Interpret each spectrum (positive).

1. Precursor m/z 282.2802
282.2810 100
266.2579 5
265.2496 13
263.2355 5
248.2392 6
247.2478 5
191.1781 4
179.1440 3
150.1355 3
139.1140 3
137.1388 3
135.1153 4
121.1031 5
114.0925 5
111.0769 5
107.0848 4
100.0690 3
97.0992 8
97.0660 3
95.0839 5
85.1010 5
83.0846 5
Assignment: The ion is C18H36NO+. This scan alone may not settle the call. It comes off at 580 s.

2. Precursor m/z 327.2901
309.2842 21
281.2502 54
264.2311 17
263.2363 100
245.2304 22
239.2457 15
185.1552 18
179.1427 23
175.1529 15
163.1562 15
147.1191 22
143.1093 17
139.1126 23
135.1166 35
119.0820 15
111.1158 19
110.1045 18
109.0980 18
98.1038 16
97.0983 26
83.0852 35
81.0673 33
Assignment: A weak lead: FA 18:1;O ethyl ester, C20H38O3, [M+H]+. Much of the strong signal is not assigned to this ion. It comes off at 581 s.

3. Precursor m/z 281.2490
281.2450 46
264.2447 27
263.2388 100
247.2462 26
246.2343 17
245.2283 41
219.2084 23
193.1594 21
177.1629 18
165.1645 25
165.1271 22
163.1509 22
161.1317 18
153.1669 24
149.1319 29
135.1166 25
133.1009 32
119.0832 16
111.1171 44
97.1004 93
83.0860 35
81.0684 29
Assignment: The ion is C18H33O2+. It comes off at 589 s.

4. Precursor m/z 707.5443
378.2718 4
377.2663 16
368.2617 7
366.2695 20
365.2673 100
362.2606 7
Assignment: Best ion formula, uncertain: C40H76NaO8+. Estimated probability 0.64. It comes off at 565 s.

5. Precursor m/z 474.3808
119.0906 11
118.0856 100 C5H12NO2+
116.0680 14
Assignment: Best ion formula, uncertain: C26H52NO6+. Estimated probability 0.79. It comes off at 596 s.

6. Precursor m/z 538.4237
538.4236 100 precursor
536.4103 5
535.4015 2
437.5261 2
434.3055 1
358.7319 2
301.2210 1
300.2893 1 C18H38NO2+
205.1551 1
185.0781 2
184.0726 15 C5H15NO4P+
166.0663 2
125.0003 3 C2H6O4P+
105.1126 1
104.1063 27 C5H14NO+
86.0945 3
Assignment: A weak lead: LPC O-20:0, C28H60NO6P, [M+H]+. This scan alone may not settle the call. Estimated probability 0.51. It comes off at 596 s.

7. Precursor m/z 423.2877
423.2878 32 precursor
297.2791 11 C19H37O2+ (loss of C2H7O4P)
221.2275 7 C16H29+
184.0447 8
183.0417 100 C5H12O5P+
155.0109 69 C3H8O5P+
127.0149 24 C2H8O4P+
98.9839 22 H4O4P+
97.1007 8 C7H13+
83.0830 6
81.0669 4
Assignment: Best ion formula, uncertain: C21H44O6P+. This scan alone may not settle the call. Estimated probability 0.77. It comes off at 572 s.

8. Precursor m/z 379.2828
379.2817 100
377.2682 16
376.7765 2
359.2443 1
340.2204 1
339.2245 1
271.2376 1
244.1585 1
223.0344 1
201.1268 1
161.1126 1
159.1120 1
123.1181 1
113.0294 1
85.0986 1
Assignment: The ion is C21H40NaO4+. Another ion of the same compound would help confirm this. It comes off at 581 s.

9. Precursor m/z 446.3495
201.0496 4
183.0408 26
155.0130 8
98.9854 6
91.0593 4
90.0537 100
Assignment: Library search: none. Ranked ion formulas (unconfirmed): C24H48NO6+, score 0.33. Fragments with one fitting formula: 90.0537 C3H8NO2+. It comes off at 595 s.

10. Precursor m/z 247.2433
247.2426 100 precursor
205.1923 2
202.2399 2
179.1685 3
165.1643 2 C12H21+ (loss of C6H10)
163.1458 1
151.1508 2
149.1331 3 C11H17+ (loss of C7H14)
137.1353 2
135.1187 6
123.1153 2
122.1006 2
121.1005 30 C9H13+ (loss of C9H18)
109.0993 7
109.0781 3
107.0886 1
95.0833 7
95.0665 2
93.0694 3 C7H9+ (loss of C11H22)
81.0692 4 C6H9+ (loss of C12H22)
79.0528 2
Assignment: Best ion formula, uncertain: C18H31+. This scan alone may not settle the call. Estimated probability 0.87. It comes off at 595 s.

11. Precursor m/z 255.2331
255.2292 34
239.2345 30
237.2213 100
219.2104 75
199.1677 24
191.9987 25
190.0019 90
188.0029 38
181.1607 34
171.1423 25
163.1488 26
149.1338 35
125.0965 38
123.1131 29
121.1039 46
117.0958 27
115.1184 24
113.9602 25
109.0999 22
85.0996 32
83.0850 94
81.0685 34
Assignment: The ion is C16H31O2+. Much of the strong signal is not assigned to this ion. It comes off at 572 s.

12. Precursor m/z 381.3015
381.3029 100 precursor
379.2672 7
359.2447 12
290.2558 23
289.2542 83 C20H33O+ (loss of C3H8O3)
271.2443 35
233.1884 9 C16H25O+ (loss of C7H16O3)
205.2009 8
191.1835 17
189.1628 7 C14H21+ (loss of C9H20O4)
187.1479 9 C14H19+ (loss of C9H22O4)
173.1340 9
145.0997 11
135.1157 14 C10H15+
133.1010 8 C10H13+
131.0853 16 C10H11+
121.1013 10 C9H13+
118.0833 11
109.1004 11 C8H13+
105.0700 7 C8H9+
95.0838 16
81.0696 11 C6H9+
Assignment: Likely formula C23H40O4 ([M+H]+, ion C23H41O4+). Estimated probability 0.91. It comes off at 576 s.

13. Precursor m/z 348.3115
332.2897 7
331.2860 35 C19H39O4+ (loss of NH3)
331.2146 12
314.2784 22
313.2755 100 C19H37O3+ (loss of H2O + NH3)
313.2165 4
257.2467 10 C16H33O2+ (loss of C3H9NO2)
240.2418 13
239.2374 54 C16H31O+ (loss of C3H11NO3)
231.1445 9
149.0132 6
112.0258 16
85.1012 8 C6H13+
83.0835 7
81.0679 9
Assignment: A weak lead: MG 16:0, C19H38O4, [M+NH4]+. Estimated probability 0.50. It comes off at 572 s.

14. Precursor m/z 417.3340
359.3081 8
358.3143 11
357.3030 74
340.2984 23
339.2889 68 C21H39O3+ (loss of C6H6)
283.2641 11 C18H35O2+ (loss of C9H10O)
266.2554 26
265.2536 100 C18H33O+ (loss of C9H12O2)
248.2488 13
247.2436 29 C18H31+ (loss of C9H14O3)
163.1423 9
153.1277 10 C10H17O+
149.1348 7
135.1169 8 C10H15+
132.1042 12
123.1158 7 C9H15+
121.1020 24 C9H13+
109.1026 12
97.0989 17
97.0640 7 C6H9O+
85.0974 11
83.0854 12 C6H11+
Assignment: Likely formula C27H44O3 ([M+H]+, ion C27H45O3+). This scan alone may not settle the call. Estimated probability 0.73. It comes off at 590 s.
Structure candidates for C27H44O3 [M+H]+, most likely first: Calcitriol, C=C1C(=CC=C2CCCC3(C)C2CCC3C(C)CCCC(C)(C)O)CC(O)CC1O 0.24; Tacalcitol, C=C1C(=CC=C2CCCC3(C)C2CCC3C(C)CCC(O)C(C)C)CC(O)CC1O 0.09; Secalciferol, C=C1CCC(O)CC1=CC=C1CCCC2(C)C1CCC2C(C)CCC(O)C(C)(C)O 0.06; not listed 0.61

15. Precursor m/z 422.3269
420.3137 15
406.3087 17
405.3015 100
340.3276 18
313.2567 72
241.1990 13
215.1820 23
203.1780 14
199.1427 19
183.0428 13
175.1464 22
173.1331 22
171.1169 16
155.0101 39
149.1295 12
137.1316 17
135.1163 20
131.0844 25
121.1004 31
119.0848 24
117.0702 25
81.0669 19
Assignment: Best ion formula, uncertain: C25H44NO4+. It comes off at 565 s.

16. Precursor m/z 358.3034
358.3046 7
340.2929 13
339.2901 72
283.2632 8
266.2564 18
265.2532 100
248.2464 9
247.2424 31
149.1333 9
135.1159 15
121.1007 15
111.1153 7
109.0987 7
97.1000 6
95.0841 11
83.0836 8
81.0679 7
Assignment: A weak lead: MG 18:1, C21H40O4, [M+H]+. What was isolated is the M+1 isotope of that ion. Estimated probability 0.68. It comes off at 581 s.

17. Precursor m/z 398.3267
382.3041 22
381.3016 99 C23H41O4+ (loss of NH3)
363.2892 20 C23H39O3+ (loss of H2O + NH3)
290.2568 18
289.2542 100 C20H33O+ (loss of C3H11NO3)
271.2409 37 C20H31+ (loss of C3H13NO4)
207.1761 8
205.1937 9 C15H25+ (loss of C8H19NO4)
203.1794 8 C15H23+ (loss of C8H21NO4)
191.1801 10 C14H23+
177.1655 17
165.1669 7
163.1491 9 C12H19+
159.1163 9 C12H15+
149.1330 9 C11H17+
145.0997 9
131.0847 16 C10H11+
121.0998 23
109.1004 17 C8H13+
95.0837 14
93.0686 15 C7H9+
81.0681 16
Assignment: A weak lead: MG 20:3, C23H40O4, [M+NH4]+. Estimated probability 0.64. It comes off at 573 s.

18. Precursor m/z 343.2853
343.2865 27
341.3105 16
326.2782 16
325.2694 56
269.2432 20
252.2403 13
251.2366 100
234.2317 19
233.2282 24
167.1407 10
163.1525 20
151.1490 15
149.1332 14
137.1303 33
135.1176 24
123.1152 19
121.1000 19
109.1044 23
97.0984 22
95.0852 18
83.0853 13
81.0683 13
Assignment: The ion is C20H39O4+. This scan alone may not settle the call. Much of the strong signal is not assigned to this ion. It comes off at 564 s.

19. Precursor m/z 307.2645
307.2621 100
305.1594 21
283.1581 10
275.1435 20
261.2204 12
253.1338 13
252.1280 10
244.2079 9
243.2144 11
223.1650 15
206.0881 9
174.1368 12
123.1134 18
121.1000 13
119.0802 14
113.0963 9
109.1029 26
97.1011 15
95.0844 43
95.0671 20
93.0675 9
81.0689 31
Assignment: The ion is C20H35O2+. It comes off at 565 s.

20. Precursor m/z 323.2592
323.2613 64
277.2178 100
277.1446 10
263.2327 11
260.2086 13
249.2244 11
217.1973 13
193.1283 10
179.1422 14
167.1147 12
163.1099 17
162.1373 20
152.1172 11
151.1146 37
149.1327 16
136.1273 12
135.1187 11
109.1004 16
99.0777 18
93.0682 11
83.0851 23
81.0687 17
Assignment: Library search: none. No formula scored well. Precursor loses C2H6O to 277.2178. Fragments with one fitting formula: 149.1327 C11H17+, 83.0851 C6H11+. It comes off at 587 s.

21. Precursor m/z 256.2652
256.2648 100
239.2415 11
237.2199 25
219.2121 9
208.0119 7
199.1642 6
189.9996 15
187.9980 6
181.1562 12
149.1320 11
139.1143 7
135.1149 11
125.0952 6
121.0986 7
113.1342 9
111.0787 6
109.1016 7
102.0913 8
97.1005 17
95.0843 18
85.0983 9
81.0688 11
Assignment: Best ion formula, uncertain: C16H34NO+. This scan alone may not settle the call. It comes off at 570 s.

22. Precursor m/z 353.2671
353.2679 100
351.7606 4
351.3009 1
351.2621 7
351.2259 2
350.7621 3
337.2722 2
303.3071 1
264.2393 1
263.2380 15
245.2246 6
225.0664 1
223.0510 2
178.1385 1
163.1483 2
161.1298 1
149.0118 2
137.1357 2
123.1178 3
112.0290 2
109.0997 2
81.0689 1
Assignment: Best ion formula, uncertain: C21H37O4+. This scan alone may not settle the call. It comes off at 567 s.

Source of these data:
Organism or sample type: Mus musculus
Instrument: maXis
Preparation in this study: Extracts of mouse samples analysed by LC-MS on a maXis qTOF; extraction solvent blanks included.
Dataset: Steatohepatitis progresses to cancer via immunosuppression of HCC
